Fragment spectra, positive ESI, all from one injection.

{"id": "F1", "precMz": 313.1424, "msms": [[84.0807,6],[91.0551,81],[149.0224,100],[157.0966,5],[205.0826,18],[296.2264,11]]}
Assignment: Likely Benzyl butyl phthalate, CCCCOC(=O)c1ccccc1C(=O)OCc1ccccc1 or a close isomer (C19H20O4, [M+H]+). (p = 0.81). RT = 8.6 min.
Candidates for C19H20O4 [M+H]+, with the chance of each: Benzyl butyl phthalate, CCCCOC(=O)c1ccccc1C(=O)OCc1ccccc1 (0.45); not listed (0.55)
Fragment ions: m/z 149.0224 C8H5O3+; m/z 91.0551 C7H7+

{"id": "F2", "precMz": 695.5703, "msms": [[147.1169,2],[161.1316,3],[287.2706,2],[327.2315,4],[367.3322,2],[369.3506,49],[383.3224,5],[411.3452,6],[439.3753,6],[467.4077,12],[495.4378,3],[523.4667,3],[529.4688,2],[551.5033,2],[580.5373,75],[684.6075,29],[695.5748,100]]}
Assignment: Likely inorganic or metal-containing ion. This scan alone may not settle the call. (p = 0.76). RT = 9.2 min

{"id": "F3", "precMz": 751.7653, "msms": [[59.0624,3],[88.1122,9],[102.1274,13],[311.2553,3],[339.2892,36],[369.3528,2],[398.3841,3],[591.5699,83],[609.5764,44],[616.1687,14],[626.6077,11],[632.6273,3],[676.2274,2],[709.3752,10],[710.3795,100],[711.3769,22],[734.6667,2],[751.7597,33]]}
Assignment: Fragments with one fitting formula: 102.1274 C6H16N+, 88.1122 C5H14N+. RT = 9.0 min

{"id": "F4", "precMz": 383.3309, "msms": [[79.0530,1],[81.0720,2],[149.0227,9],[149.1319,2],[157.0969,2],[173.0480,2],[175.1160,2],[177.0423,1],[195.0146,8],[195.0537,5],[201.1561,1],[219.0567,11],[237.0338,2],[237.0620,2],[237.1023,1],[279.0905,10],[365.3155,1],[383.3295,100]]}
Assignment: Ion formula probably C27H43O+. The call may need more than this one scan. RT = 9.0 min

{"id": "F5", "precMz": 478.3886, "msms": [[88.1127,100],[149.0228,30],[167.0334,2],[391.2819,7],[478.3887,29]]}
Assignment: Ion formula probably C29H52NO4+. (p = 0.83). RT = 8.9 min.
Fragment ions: m/z 478.3887 precursor; m/z 391.2819 C24H39O4+ (C5H13N lost); m/z 149.0228 C8H5O3+; m/z 88.1127 C5H14N+

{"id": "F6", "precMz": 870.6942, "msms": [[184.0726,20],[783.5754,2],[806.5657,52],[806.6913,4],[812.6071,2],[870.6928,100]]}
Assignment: Ion formula probably C50H97NO8P+. RT = 8.8 min

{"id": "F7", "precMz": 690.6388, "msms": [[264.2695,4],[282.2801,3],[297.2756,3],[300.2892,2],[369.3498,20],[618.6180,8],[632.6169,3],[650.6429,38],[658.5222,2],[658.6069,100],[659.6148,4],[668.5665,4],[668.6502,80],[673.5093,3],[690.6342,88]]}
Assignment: Likely inorganic or metal-containing ion. (p = 0.80). RT = 8.8 min

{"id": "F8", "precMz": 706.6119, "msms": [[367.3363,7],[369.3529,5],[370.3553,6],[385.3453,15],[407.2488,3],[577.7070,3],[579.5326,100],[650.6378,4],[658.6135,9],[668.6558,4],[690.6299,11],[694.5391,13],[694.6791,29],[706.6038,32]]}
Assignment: Formula candidates: C47H80NO3+, score 0.33. RT = 8.8 min

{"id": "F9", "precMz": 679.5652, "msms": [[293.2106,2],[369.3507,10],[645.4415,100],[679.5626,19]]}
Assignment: Ion formula C45H75O4+; adduct and structure open. This scan alone may not settle the call. Some main peaks are unassigned, so the spectrum may be mixed. RT = 8.8 min

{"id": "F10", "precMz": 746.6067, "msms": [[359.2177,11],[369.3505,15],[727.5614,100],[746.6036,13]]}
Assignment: Ion formula C49H80NO4+; adduct and structure open. This scan alone may not settle the call. Some main peaks are unassigned, so the spectrum may be mixed. RT = 8.8 min

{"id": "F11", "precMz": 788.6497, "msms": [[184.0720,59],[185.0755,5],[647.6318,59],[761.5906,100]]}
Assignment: Ion formula probably C45H91NO7P+. (p = 0.85). RT = 8.9 min.
Fragment ions: m/z 647.6318 C43H83O3+; m/z 184.0720 C5H15NO4P+

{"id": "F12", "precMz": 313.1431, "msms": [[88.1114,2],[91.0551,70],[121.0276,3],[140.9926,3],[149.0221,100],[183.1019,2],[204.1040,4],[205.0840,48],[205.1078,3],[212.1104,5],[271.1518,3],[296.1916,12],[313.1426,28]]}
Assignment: Likely Benzyl butyl phthalate, CCCCOC(=O)c1ccccc1C(=O)OCc1ccccc1 or a close isomer (C19H20O4, [M+H]+). This scan alone may not settle the call. (p = 0.84). RT = 9.0 min.
Candidates for C19H20O4 [M+H]+, with the chance of each: Benzyl butyl phthalate, CCCCOC(=O)c1ccccc1C(=O)OCc1ccccc1 (0.84); not listed (0.16)
Fragment ions: m/z 313.1426 precursor; m/z 149.0221 C8H5O3+; m/z 91.0551 C7H7+

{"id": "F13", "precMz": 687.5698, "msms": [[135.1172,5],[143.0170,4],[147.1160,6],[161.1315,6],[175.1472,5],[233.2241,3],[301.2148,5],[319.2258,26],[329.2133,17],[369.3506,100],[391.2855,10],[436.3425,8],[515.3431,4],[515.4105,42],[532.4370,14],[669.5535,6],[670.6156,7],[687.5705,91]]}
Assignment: Ion C47H75O3+, likely [M+H]+ of C47H74O3; structure open. This scan alone may not settle the call. (p = 0.74). RT = 8.6 min.
Candidates for C47H74O3 [M+H]+, with the chance of each: CCC(CCCC(CC)C(=O)CC(=O)OC1CCC2(C)C(=CCC3C2CCC2(C)C(C(C)CCCC(C)C)CCC32)C1)CCc1ccccc1 (0.10); CCC=CCC=CCC=CCC=CCC=CCC(CC(=O)O)OC1CCC2(C)C(=CCC3C2CCC2(C)C(C(C)CCCC(C)C)CCC32)C1 (0.03); not listed (0.87)
Fragment ions: m/z 687.5705 precursor; m/z 369.3506 C27H45+; m/z 319.2258 C20H31O3+; m/z 301.2148 C20H29O2+; m/z 175.1472 C13H19+; m/z 161.1315 C12H17+; m/z 147.1160 C11H15+; m/z 135.1172 C10H15+

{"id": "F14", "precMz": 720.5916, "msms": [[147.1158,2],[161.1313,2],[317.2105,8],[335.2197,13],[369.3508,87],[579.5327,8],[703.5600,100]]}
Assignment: Tentatively CCCCCC(O)C=CC1C(=O)C=CC1CC=CCCCC(=O)OC1CCC2(C)C(=CCC3C2CCC2(C)C(C(C)CCCC(C)C)CCC32)C1 (C47H74O4, [M+NH4]+). (p = 0.61). RT = 8.8 min.
Candidates for C47H74O4 [M+NH4]+, with the chance of each: CCCCCC(O)C=CC1C(=O)C=CC1CC=CCCCC(=O)OC1CCC2(C)C(=CCC3C2CCC2(C)C(C(C)CCCC(C)C)CCC32)C1 (0.61); not listed (0.39)
Fragment ions: m/z 703.5600 C47H75O4+ (NH3 lost); m/z 579.5327 C37H71O4+; m/z 369.3508 C27H45+; m/z 335.2197 C20H31O4+; m/z 317.2105 C20H29O3+

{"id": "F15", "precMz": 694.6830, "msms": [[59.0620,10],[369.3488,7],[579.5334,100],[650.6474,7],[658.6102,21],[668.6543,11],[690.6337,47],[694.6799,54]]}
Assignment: Likely inorganic or metal-containing ion. (p = 0.80). RT = 8.8 min

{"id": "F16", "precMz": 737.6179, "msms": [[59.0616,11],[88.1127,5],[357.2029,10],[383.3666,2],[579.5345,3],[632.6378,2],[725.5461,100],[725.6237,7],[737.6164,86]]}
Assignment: Ion formula C47H81N2O4+; adduct and structure open. Another ion of the same compound would help confirm this. RT = 8.9 min

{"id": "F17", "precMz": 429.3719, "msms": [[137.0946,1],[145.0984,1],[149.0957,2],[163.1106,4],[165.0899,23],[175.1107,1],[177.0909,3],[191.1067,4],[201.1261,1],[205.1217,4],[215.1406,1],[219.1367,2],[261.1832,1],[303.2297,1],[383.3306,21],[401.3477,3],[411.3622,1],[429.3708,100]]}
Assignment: Ion formula C29H49O2+; adduct and structure open. This scan alone may not settle the call. (p = 0.96). RT = 8.8 min.
Fragment ions: m/z 429.3708 precursor; m/z 411.3622 C29H47O+ (H2O lost); m/z 383.3306 C27H43O+ (C2H6O lost); m/z 303.2297 C20H31O2+; m/z 261.1832 C17H25O2+; m/z 219.1367 C14H19O2+; m/z 205.1217 C13H17O2+; m/z 201.1261 C14H17O+; m/z 191.1067 C12H15O2+; m/z 177.0909 C11H13O2+; m/z 175.1107 C12H15O+; m/z 165.0899 C10H13O2+; m/z 163.1106 C11H15O+; m/z 149.0957 C10H13O+

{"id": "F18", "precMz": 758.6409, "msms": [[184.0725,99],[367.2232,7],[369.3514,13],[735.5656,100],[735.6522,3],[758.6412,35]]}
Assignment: Ion formula probably C44H89NO6P+. (p = 0.73). RT = 9.2 min.
Fragment ions: m/z 758.6412 precursor; m/z 369.3514 C27H45+; m/z 367.2232 C17H36O6P+; m/z 184.0725 C5H15NO4P+

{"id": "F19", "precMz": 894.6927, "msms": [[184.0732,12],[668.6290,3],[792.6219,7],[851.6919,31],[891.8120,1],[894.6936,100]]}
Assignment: Probably PC 44:4, C52H96NO8P, as [M+H]+. (p = 0.86). RT = 8.7 min.
Fragment ions: m/z 894.6936 precursor; m/z 851.6919 C51H96O7P+ (HNCO lost); m/z 792.6219 C47H87NO6P+; m/z 184.0732 C5H15NO4P+

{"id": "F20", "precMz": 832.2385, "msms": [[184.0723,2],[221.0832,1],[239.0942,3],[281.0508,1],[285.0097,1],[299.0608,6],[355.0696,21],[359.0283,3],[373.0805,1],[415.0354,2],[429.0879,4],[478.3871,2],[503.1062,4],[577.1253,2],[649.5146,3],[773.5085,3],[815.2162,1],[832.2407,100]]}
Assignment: Likely siloxane background ion. This scan alone may not settle the call. (p = 0.93). RT = 9.1 min

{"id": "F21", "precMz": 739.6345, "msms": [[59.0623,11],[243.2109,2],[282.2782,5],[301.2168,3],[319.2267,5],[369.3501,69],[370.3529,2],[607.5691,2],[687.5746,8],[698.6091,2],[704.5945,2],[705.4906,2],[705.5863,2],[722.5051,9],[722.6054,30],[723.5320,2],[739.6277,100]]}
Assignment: Ion formula probably C47H83N2O4+. Another ion of the same compound would help confirm this. (p = 0.79). RT = 8.6 min.
Fragment ions: m/z 739.6277 precursor; m/z 722.6054 C47H80NO4+ (NH3 lost); m/z 369.3501 C27H45+; m/z 319.2267 C20H31O3+; m/z 301.2168 C20H29O2+; m/z 282.2782 C18H36NO+

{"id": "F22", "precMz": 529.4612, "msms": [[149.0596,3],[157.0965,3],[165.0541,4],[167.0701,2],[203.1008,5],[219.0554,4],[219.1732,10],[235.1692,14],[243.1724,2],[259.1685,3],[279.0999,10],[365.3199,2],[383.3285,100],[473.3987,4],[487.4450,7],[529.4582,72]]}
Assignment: Ion C35H61O3+, likely [M+H]+ of C35H60O3; structure open. This scan alone may not settle the call. (p = 0.76). RT = 9.0 min.
Candidates for C35H60O3 [M+H]+, with the chance of each: CCCCCCCCCCCCCCCCCCOC(=O)C=Cc1cc(C(C)(C)C)c(O)c(C(C)(C)C)c1 (0.37); not listed (0.63)
Fragment ions: m/z 529.4582 precursor; m/z 473.3987 C31H53O3+ (C4H8 lost); m/z 383.3285 C27H43O+; m/z 235.1692 C15H23O2+; m/z 219.1732 C15H23O+

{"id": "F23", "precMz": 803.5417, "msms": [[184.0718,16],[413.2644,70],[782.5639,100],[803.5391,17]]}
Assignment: Ion formula probably C48H76NaO8+. RT = 9.0 min

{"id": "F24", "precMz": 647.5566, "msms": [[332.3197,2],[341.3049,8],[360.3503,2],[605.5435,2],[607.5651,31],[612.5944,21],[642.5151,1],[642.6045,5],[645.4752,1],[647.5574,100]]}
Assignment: Ion formula probably C39H76NaO5+. RT = 8.9 min.
Fragment ions: m/z 647.5574 precursor; m/z 605.5435 C37H74NaO4+ (C2H2O lost); m/z 341.3049 C21H41O3+

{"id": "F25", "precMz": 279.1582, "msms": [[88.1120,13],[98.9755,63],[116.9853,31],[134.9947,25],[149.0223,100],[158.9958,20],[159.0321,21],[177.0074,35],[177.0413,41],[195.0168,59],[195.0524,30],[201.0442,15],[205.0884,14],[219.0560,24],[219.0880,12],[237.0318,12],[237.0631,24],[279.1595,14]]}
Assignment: Ion C16H23O4+, likely [M+H]+ of C16H22O4; structure open. Some main peaks are unassigned, so the spectrum may be mixed. RT = 9.0 min

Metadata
Organism: Mus musculus
Sample: treatment: maternal Mediterranean diet plus BPA; time: 10 months; material: plasma
Dataset: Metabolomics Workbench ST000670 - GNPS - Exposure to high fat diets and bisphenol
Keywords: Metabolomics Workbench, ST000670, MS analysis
